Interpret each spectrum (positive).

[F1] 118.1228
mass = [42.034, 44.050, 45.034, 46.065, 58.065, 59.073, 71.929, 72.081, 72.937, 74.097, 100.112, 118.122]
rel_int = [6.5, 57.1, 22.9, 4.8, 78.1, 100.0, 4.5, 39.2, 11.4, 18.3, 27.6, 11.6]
label = ["C2H4N+ (C4H12O lost)", "C2H6N+ (C4H10O lost)", "C2H5O+ (C4H11N lost)", "C2H8N+ (C4H8O lost)", "C3H8N+ (C3H8O lost)", "", "", "C4H10N+ (C2H6O lost)", "", "C4H12N+ (C2H4O lost)", "C6H14N+ (H2O lost)", "C6H16NO+ precursor"]
Interpretation: [M+H]+ of C6H15NO, probably N,N-Diethylethanolamine, CCN(CC)CCO. Class: Organonitrogen compounds.
Candidates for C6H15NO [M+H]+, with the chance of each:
0.80 N,N-Diethylethanolamine, CCN(CC)CCO
0.20 not listed

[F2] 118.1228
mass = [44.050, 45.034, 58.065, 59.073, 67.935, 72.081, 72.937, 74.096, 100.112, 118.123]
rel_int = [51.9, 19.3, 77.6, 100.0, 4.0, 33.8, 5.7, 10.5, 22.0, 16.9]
label = ["C2H6N+ (C4H10O lost)", "C2H5O+ (C4H11N lost)", "C3H8N+ (C3H8O lost)", "", "", "C4H10N+ (C2H6O lost)", "", "C4H12N+ (C2H4O lost)", "C6H14N+ (H2O lost)", "C6H16NO+ precursor"]
Interpretation: [M+H]+ of C6H15NO, probably N,N-Diethylethanolamine, CCN(CC)CCO. Class: Organonitrogen compounds.
Candidates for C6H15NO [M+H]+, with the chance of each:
0.80 N,N-Diethylethanolamine, CCN(CC)CCO
0.20 not listed

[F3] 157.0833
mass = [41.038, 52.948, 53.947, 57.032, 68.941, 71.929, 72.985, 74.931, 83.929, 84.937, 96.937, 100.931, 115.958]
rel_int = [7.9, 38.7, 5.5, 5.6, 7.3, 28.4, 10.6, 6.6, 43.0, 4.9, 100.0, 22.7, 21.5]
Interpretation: Reads as inorganic or metal-containing ion.

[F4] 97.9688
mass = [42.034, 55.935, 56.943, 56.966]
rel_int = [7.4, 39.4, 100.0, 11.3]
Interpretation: Reads as inorganic or metal-containing ion.

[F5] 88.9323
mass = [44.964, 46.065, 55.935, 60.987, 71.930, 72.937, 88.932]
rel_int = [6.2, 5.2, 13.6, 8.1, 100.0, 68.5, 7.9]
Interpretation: Reads as inorganic or metal-containing ion.

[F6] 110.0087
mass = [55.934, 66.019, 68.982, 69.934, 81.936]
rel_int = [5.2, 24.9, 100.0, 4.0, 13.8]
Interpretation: Reads as inorganic or metal-containing ion.

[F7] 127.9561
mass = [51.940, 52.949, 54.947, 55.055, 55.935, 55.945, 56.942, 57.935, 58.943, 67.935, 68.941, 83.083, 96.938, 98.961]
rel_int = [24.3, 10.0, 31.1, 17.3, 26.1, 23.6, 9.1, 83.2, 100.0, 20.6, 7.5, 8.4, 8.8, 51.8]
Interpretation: Reads as inorganic or metal-containing ion.

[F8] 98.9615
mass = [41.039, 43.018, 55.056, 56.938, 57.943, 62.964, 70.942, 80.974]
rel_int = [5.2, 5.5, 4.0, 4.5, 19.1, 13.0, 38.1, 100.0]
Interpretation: Reads as inorganic or metal-containing ion.

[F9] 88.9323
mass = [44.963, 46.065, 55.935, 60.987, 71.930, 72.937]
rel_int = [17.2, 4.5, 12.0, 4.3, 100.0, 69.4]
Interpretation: Reads as inorganic or metal-containing ion.

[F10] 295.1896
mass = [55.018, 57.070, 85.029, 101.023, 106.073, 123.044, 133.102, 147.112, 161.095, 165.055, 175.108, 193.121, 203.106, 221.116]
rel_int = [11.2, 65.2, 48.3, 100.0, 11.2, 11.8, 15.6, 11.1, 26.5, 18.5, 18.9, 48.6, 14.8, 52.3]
label = ["C3H3O+", "C4H9+", "C4H5O2+", "C4H5O3+ (C13H22O lost)", "", "C7H7O2+ (C10H20O2 lost)", "C10H13+ (C7H14O4 lost)", "", "C11H13O+ (C6H14O3 lost)", "", "", "C12H17O2+ (C5H10O2 lost)", "", "C13H17O3+ (C4H10O lost)"]
Interpretation: C17H27O4+; most likely C17H26O4 as [M+H]+. No structure assigned.

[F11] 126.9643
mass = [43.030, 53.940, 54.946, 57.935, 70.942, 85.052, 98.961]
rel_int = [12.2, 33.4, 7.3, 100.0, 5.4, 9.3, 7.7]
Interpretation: Reads as inorganic or metal-containing ion.

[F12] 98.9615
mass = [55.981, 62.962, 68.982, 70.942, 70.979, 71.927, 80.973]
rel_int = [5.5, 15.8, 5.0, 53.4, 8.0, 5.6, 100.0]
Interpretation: Reads as inorganic or metal-containing ion.

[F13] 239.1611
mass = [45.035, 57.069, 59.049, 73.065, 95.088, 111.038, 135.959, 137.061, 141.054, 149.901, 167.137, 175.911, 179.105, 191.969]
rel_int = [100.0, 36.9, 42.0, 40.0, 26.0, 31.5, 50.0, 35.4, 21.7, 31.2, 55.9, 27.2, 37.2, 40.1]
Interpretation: Small ions: 73.065 C4H9O+, 59.049 C3H7O+, 57.069 C4H9+. No formula scored well. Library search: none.

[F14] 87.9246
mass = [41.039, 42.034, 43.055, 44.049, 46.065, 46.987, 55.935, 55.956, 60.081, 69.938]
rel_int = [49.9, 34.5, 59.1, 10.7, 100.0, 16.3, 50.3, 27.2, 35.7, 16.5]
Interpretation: No formula scored well. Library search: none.

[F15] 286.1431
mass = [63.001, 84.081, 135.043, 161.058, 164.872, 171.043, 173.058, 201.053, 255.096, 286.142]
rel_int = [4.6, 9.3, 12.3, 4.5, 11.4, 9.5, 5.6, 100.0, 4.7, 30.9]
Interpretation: Candidate ion formulas, none certain: C17H20NO3+ (45% of fragment height). If right, neutral C17H19NO3, [M+H]+. Under C17H20NO3+: fragments: 201.053 C12H9O3+, 173.058 C11H9O2+, 171.043 C11H7O2+, 135.043 C8H7O2+, 84.081 C5H10N+. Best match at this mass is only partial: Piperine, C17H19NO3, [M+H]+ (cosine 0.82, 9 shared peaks).

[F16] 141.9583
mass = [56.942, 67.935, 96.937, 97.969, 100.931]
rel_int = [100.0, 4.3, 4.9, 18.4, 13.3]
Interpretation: Reads as inorganic or metal-containing ion.

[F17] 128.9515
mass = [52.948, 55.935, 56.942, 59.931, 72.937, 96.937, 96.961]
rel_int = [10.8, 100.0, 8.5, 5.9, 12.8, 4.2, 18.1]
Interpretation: Reads as inorganic or metal-containing ion.

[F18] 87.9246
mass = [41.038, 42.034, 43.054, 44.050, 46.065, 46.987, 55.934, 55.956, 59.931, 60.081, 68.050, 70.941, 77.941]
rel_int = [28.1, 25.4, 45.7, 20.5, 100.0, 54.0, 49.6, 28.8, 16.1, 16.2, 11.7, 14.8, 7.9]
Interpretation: No formula scored well. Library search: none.

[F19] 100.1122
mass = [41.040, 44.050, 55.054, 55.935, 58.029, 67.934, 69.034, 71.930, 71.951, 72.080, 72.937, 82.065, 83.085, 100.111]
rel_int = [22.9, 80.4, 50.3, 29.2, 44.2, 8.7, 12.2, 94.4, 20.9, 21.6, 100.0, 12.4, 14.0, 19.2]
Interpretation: C6H14N+; most likely C6H13N as [M+H]+. No structure assigned. Much of the strong signal is not assigned to this ion.

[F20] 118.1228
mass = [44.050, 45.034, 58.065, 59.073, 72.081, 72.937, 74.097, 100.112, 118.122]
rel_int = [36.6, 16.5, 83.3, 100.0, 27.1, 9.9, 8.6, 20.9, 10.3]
label = ["C2H6N+ (C4H10O lost)", "C2H5O+ (C4H11N lost)", "C3H8N+ (C3H8O lost)", "", "C4H10N+ (C2H6O lost)", "", "C4H12N+ (C2H4O lost)", "C6H14N+ (H2O lost)", "C6H16NO+ precursor"]
Interpretation: [M+H]+ of C6H15NO, probably N,N-Diethylethanolamine, CCN(CC)CCO. Class: Organonitrogen compounds.
Candidates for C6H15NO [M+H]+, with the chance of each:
0.80 N,N-Diethylethanolamine, CCN(CC)CCO
0.20 not listed

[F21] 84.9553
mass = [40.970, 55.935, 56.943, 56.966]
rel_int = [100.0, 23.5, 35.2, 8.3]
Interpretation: Reads as inorganic or metal-containing ion.

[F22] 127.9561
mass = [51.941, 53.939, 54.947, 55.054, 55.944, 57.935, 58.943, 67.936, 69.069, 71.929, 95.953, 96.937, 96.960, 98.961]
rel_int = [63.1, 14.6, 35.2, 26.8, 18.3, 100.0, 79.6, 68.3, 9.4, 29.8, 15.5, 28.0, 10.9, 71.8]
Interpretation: Reads as inorganic or metal-containing ion.

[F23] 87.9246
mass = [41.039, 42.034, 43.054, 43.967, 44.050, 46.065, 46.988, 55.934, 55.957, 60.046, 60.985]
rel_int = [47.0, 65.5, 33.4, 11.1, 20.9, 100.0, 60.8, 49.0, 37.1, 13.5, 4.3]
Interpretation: No formula scored well. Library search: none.

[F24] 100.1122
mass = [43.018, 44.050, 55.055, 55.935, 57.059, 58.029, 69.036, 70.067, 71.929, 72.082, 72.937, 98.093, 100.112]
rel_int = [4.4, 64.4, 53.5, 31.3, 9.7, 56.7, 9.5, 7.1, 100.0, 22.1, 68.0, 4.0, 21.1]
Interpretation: Best ion formula, uncertain: C6H14N+. This spectrum alone may not be enough to confirm it. Much of the strong signal is not assigned to this ion.

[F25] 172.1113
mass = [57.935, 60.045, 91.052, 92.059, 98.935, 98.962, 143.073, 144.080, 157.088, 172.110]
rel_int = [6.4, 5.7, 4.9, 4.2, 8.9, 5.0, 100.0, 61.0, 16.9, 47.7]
label = ["", "", "", "", "", "", "C10H9N+•", "C10H10N+ (C2H4 lost)", "C11H11N+•", "C12H14N+ precursor"]
Interpretation: Best ion formula, uncertain: C12H14N+. This spectrum alone may not be enough to confirm it.
Candidates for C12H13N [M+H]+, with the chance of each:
0.09 CCc1c[nH]cc1-c1ccccc1 (in silico)
0.09 N-ethylnaphthalen-1-amine, CCNc1cccc2ccccc12
0.06 N-ethylnaphthalen-2-amine, CCNc1ccc2ccccc2c1
0.76 not listed

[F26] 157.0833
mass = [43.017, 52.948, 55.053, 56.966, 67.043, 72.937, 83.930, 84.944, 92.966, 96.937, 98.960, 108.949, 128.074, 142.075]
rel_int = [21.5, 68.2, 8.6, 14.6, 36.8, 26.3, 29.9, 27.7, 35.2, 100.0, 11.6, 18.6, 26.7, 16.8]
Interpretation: Small ions: 55.053 C4H7+. No formula scored well. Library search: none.

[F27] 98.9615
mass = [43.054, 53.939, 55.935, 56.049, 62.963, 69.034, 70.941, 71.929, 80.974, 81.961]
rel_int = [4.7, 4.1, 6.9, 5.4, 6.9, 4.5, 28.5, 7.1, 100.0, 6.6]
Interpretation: Reads as inorganic or metal-containing ion.

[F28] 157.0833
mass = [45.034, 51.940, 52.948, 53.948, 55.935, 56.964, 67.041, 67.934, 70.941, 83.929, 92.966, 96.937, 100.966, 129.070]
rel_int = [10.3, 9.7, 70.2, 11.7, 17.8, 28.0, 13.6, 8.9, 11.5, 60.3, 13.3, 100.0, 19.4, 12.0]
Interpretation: Reads as inorganic or metal-containing ion.

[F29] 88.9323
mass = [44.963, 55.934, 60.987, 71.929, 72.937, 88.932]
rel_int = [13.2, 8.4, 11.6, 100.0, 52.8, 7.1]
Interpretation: Reads as inorganic or metal-containing ion.

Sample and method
Sample origin: Homo sapiens
MS platform: 6545 Q-TOF LC/MS
Study: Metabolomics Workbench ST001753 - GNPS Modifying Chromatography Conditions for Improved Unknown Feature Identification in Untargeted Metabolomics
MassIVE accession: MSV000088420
